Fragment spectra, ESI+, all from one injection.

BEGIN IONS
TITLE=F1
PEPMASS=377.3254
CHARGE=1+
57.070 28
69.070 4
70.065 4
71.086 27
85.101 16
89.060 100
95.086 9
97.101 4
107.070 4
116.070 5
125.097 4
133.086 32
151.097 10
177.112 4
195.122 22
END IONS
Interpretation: [M+H]+ of C21H44O5; a weak lead is 2-[2-[2-(2-tridecoxyethoxy)ethoxy]ethoxy]ethanol, CCCCCCCCCCCCCOCCOCCOCCOCCO or something close to it. Likely class: Organooxygen compounds. RT = 7.5 min.
Peak assignments: 195.122: C8H19O5+ (C13H26 lost); 151.097: C6H15O4+; 107.070: C4H11O3+; 95.086: C7H11+; 85.101: C6H13+; 71.086: C5H11+; 57.070: C4H9+
Possible structures for C21H44O5 [M+H]+ (probability): 2-[2-[2-(2-tridecoxyethoxy)ethoxy]ethoxy]ethanol, CCCCCCCCCCCCCOCCOCCOCCOCCO 0.58; other 0.42

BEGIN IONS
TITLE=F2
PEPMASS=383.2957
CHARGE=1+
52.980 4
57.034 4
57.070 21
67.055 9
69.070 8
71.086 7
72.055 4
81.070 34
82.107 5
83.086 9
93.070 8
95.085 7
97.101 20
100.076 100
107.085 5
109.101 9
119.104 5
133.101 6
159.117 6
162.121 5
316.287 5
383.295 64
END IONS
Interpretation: Small ions: 159.117 C12H15+, 133.101 C10H13+, 109.101 C8H13+, 100.076 C5H10NO+, 97.101 C7H13+, 95.085 C7H11+, 93.070 C7H9+, 83.086 C6H11+, 81.070 C6H9+, 71.086 C5H11+, 69.070 C5H9+, 67.055 C5H7+, 57.070 C4H9+. RT = 7.6 min

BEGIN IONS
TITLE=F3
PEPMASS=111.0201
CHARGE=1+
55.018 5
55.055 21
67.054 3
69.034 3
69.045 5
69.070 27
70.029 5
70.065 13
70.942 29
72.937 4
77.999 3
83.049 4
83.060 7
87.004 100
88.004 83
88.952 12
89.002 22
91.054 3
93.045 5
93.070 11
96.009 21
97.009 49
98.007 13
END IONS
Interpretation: Small ions: 55.018 C3H3O+. RT = 7.6 min

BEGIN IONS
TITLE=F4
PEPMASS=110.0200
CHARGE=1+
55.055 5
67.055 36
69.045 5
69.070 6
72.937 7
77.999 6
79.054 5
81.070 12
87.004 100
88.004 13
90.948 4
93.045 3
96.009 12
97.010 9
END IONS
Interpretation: No annotation. RT = 7.7 min

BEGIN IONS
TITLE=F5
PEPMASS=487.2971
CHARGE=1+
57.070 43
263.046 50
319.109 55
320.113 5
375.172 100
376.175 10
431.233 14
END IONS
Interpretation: Tentatively CC(C)(C)c1cc2c(c(C(C)(C)C)c1)OP(=O)(O)Oc1c(cc(C(C)(C)C)cc1C(C)(C)C)C2 (C29H43O4P, [M+H]+). Likely class: Organic phosphoric acids and derivatives. RT = 7.7 min.
Peak assignments: 431.233: C25H36O4P+ (C4H8 lost); 375.172: C21H28O4P+ (C8H16 lost); 319.109: C17H20O4P+ (C12H24 lost); 263.046: C13H12O4P+; 57.070: C4H9+
Possible structures for C29H43O4P [M+H]+ (probability): CC(C)(C)c1cc2c(c(C(C)(C)C)c1)OP(=O)(O)Oc1c(cc(C(C)(C)C)cc1C(C)(C)C)C2 0.53; CC(C)(C)c1ccc2c(C(C)(C)C)c1Cc1c(C(C)(C)C)ccc(c1C(C)(C)C)OP(=O)(O)O2 0.04; COP1(=O)Oc2c(cc(C(C)(C)C)cc2C(C)(C)C)-c2cc(C(C)(C)C)cc(C(C)(C)C)c2O1 0.04; CC(C)(C)c1cc2c(c(C(C)(C)C)c1)Cc1c(cc(C(C)(C)C)cc1C(C)(C)C)OP(=O)(O)O2 0.04; other 0.35

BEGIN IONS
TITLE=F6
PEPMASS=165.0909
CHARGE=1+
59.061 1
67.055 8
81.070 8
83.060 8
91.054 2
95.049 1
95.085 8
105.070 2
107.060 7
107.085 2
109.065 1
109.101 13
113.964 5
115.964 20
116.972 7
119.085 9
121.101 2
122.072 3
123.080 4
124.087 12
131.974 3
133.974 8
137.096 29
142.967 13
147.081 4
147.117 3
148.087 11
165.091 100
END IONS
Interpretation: C10H13O2+; most likely C10H12O2 as [M+H]+. No structure assigned. RT = 7.7 min

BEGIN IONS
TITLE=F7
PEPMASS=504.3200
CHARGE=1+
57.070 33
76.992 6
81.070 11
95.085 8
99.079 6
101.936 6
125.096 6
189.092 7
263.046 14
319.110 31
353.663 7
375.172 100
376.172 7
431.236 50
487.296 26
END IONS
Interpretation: Tentatively CC(C)(C)c1cc2c(c(C(C)(C)C)c1)OP(=O)(O)Oc1c(cc(C(C)(C)C)cc1C(C)(C)C)C2 (C29H43O4P, [M+NH4]+). RT = 7.7 min.
Peak assignments: 487.296: C29H44O4P+ (NH3 lost); 375.172: C21H28O4P+ (C8H19N lost); 319.110: C17H20O4P+ (C12H27N lost); 263.046: C13H12O4P+; 125.096: C8H13O+; 95.085: C7H11+; 81.070: C6H9+; 57.070: C4H9+
Possible structures for C29H43O4P [M+NH4]+ (probability): CC(C)(C)c1cc2c(c(C(C)(C)C)c1)OP(=O)(O)Oc1c(cc(C(C)(C)C)cc1C(C)(C)C)C2 0.60; other 0.40

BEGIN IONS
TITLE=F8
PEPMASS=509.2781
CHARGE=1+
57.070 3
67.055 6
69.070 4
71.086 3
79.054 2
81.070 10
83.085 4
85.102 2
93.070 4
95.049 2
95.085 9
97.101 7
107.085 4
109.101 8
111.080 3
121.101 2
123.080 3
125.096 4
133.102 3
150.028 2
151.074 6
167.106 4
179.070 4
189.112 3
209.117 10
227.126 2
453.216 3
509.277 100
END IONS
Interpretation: Tentatively CC(C)(C)c1cc2c(c(C(C)(C)C)c1)OP(=O)(O)Oc1c(cc(C(C)(C)C)cc1C(C)(C)C)C2 (C29H43O4P, [M+Na]+). This ion alone may not settle the call. RT = 7.7 min.
Peak assignments: 509.277: precursor; 453.216: C25H35NaO4P+ (C4H8 lost); 133.102: C10H13+; 125.096: C8H13O+; 123.080: C8H11O+; 121.101: C9H13+; 111.080: C7H11O+; 109.101: C8H13+; 107.085: C8H11+; 97.101: C7H13+; 95.085: C7H11+; 95.049: C6H7O+; 93.070: C7H9+; 85.102: C6H13+; 83.085: C6H11+; 81.070: C6H9+; 79.054: C6H7+; 71.086: C5H11+; 69.070: C5H9+; 67.055: C5H7+; 57.070: C4H9+

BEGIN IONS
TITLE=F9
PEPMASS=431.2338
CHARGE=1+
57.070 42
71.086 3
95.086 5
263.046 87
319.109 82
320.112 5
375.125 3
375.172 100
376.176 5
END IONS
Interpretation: C25H36O4P+; most likely C25H35O4P as [M+H]+. No structure assigned. Likely class: Organic phosphoric acids and derivatives. RT = 7.7 min.
Peak assignments: 375.172: C21H28O4P+ (C4H8 lost); 319.109: C17H20O4P+ (C8H16 lost); 263.046: C13H12O4P+ (C12H24 lost); 95.086: C7H11+; 57.070: C4H9+

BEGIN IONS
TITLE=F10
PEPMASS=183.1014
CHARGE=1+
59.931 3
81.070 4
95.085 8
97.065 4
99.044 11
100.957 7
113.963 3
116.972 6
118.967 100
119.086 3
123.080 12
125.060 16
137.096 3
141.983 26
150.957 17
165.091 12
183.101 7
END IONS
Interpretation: The ion is C10H15O3+. Much of the strong signal is not assigned to this ion. RT = 7.8 min

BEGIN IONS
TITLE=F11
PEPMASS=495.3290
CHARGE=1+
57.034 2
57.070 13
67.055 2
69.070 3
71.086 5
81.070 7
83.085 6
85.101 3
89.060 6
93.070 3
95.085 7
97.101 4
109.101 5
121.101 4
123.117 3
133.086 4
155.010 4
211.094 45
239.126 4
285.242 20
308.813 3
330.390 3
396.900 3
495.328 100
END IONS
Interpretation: Small ions: 133.086 C6H13O3+, 123.117 C9H15+, 121.101 C9H13+, 109.101 C8H13+, 97.101 C7H13+, 95.085 C7H11+, 93.070 C7H9+, 89.060 C4H9O2+, 85.101 C6H13+, 83.085 C6H11+, 81.070 C6H9+, 71.086 C5H11+, 69.070 C5H9+, 67.055 C5H7+, 57.070 C4H9+. RT = 7.8 min

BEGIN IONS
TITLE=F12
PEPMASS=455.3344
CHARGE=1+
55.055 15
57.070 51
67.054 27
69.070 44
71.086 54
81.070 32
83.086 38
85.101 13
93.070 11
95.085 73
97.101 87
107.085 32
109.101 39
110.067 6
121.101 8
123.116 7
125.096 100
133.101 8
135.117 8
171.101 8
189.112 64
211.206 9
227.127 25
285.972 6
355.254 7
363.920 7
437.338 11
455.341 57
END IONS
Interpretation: Candidate ion formulas, none certain: C26H47O6+ (93% of fragment height). Small ions: 135.117 C10H15+, 133.101 C10H13+, 125.096 C8H13O+, 121.101 C9H13+, 109.101 C8H13+, 107.085 C8H11+, 97.101 C7H13+, 95.085 C7H11+, 93.070 C7H9+, 85.101 C6H13+, 83.086 C6H11+, 81.070 C6H9+, 71.086 C5H11+, 69.070 C5H9+, 67.054 C5H7+, 57.070 C4H9+, 55.055 C4H7+. RT = 7.8 min

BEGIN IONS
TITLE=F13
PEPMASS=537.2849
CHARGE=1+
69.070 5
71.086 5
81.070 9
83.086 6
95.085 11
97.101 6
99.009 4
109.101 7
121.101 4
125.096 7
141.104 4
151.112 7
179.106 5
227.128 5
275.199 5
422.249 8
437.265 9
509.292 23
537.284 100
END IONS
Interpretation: Tentative composition C33H37N4O3+. Likely class: Tetrapyrroles and derivatives. A better scan would help confirm this. RT = 7.8 min.
Peak assignments: 537.284: precursor; 509.292: C32H37N4O2+ (CO lost); 275.199: C16H25N3O+•; 179.106: C11H15O2+; 151.112: C10H15O+; 125.096: C8H13O+; 121.101: C9H13+; 109.101: C8H13+; 97.101: C7H13+; 95.085: C7H11+; 83.086: C6H11+; 81.070: C6H9+; 71.086: C5H11+; 69.070: C5H9+
Possible structures for C33H36N4O3 [M+H]+ (probability): C=Cc1c(C)c2[nH]c1=CC1=NC(=Cc3[nH]c4c(c3C)C(=O)OC(=O)C4C3N=C(C=2)C(C)C3CCC)C(CC)=C1C 0.09; C=Cc1c(C)c2cc3nc(c(C)c4nc(cc5[nH]c(cc1[nH]2)c(C)c5CC)C(C)=C4)C(CCC(=O)OC=O)C3C 0.06; C=Cc1c2[nH]c(c1C)C=C1NC(=C3CC(=O)OC(=O)c4c3[nH]c(c4C)C=c3[nH]c(c(C)c3CC)=C2)C(CC)C1C 0.03; other 0.82

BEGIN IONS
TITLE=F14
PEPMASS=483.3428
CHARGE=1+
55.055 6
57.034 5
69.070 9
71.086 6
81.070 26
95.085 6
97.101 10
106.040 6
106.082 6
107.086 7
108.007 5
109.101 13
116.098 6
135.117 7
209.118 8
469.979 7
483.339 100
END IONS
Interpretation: Candidate ion formulas, none certain: C26H47N2O6+ (73% of fragment height). Small ions: 135.117 C10H15+, 109.101 C8H13+, 107.086 C8H11+, 106.040 C5H4N3+, 97.101 C7H13+, 95.085 C7H11+, 81.070 C6H9+, 71.086 C5H11+, 69.070 C5H9+, 57.034 C3H5O+, 55.055 C4H7+. RT = 7.8 min

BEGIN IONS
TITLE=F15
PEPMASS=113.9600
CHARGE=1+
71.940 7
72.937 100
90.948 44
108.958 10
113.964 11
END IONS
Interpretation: Likely inorganic or metal-containing ion. RT = 7.8 min

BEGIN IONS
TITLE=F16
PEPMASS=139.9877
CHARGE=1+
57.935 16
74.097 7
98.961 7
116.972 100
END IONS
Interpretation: Likely inorganic or metal-containing ion. A better scan would help confirm this. RT = 7.8 min

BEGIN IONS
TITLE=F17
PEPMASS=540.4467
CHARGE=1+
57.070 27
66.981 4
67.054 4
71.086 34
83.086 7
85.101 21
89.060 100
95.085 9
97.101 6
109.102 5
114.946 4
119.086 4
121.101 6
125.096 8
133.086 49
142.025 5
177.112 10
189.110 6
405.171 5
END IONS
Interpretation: [M+NH4]+ of C28H58O8; a weak lead is CCCCCCCCCCCCCCOCCOCCOCCOCCOCCOCCOCCO or something close to it. Likely class: Organooxygen compounds. RT = 7.8 min.
Peak assignments: 125.096: C8H13O+; 121.101: C9H13+; 119.086: C9H11+; 109.102: C8H13+; 97.101: C7H13+; 95.085: C7H11+; 85.101: C6H13+; 83.086: C6H11+; 71.086: C5H11+; 57.070: C4H9+
Possible structures for C28H58O8 [M+NH4]+ (probability): CCCCCCCCCCCCCCOCCOCCOCCOCCOCCOCCOCCO 0.59; other 0.41

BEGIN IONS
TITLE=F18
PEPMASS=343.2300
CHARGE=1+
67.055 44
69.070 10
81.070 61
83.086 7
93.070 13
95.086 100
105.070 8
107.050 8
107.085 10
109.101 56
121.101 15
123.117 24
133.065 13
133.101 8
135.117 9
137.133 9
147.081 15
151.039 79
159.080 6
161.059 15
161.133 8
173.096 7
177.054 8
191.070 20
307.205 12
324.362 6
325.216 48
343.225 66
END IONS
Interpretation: Candidate ion formulas, none certain: C19H35O3S+ (85% of fragment height). Small ions: 137.133 C10H17+, 135.117 C10H15+, 133.101 C10H13+, 123.117 C9H15+, 121.101 C9H13+, 109.101 C8H13+, 107.085 C8H11+, 107.050 C7H7O+, 105.070 C8H9+, 95.086 C7H11+, 93.070 C7H9+, 83.086 C6H11+, 81.070 C6H9+, 69.070 C5H9+, 67.055 C5H7+. RT = 7.9 min

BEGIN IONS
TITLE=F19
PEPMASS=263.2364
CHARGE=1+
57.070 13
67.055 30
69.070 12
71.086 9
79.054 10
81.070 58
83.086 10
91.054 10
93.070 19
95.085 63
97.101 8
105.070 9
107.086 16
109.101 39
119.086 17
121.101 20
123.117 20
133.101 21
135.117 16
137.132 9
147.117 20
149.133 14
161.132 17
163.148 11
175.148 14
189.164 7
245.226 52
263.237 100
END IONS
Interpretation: The ion is C18H31O+. Likely class: Fatty Acyls. RT = 7.9 min.
Peak assignments: 263.237: precursor; 245.226: C18H29+ (H2O lost); 189.164: C14H21+ (C4H10O lost); 175.148: C13H19+ (C5H12O lost); 163.148: C12H19+ (C6H12O lost); 161.132: C12H17+ (C6H14O lost); 149.133: C11H17+ (C7H14O lost); 147.117: C11H15+ (C7H16O lost); 137.132: C10H17+ (C8H14O lost); 135.117: C10H15+ (C8H16O lost); 133.101: C10H13+ (C8H18O lost); 123.117: C9H15+ (C9H16O lost); 121.101: C9H13+ (C9H18O lost); 119.086: C9H11+ (C9H20O lost); 109.101: C8H13+ (C10H18O lost); 107.086: C8H11+ (C10H20O lost); 105.070: C8H9+ (C10H22O lost); 97.101: C7H13+ (C11H18O lost); 95.085: C7H11+ (C11H20O lost); 93.070: C7H9+ (C11H22O lost); 91.054: C7H7+ (C11H24O lost); 83.086: C6H11+ (C12H20O lost); 81.070: C6H9+ (C12H22O lost); 79.054: C6H7+ (C12H24O lost); 71.086: C5H11+ (C13H20O lost); 69.070: C5H9+ (C13H22O lost); 67.055: C5H7+ (C13H24O lost); 57.070: C4H9+

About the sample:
Organism: Homo sapiens
Instrument: Q Exactive
Study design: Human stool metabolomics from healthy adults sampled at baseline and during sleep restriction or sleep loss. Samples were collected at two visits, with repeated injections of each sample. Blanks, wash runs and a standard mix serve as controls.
Treatment: sleep restriction/sleep loss
Material: stool
Time: visit 2
Method: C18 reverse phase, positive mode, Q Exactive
Extract: ethanol-water (9:1)
Project: ONR Primary - Stool
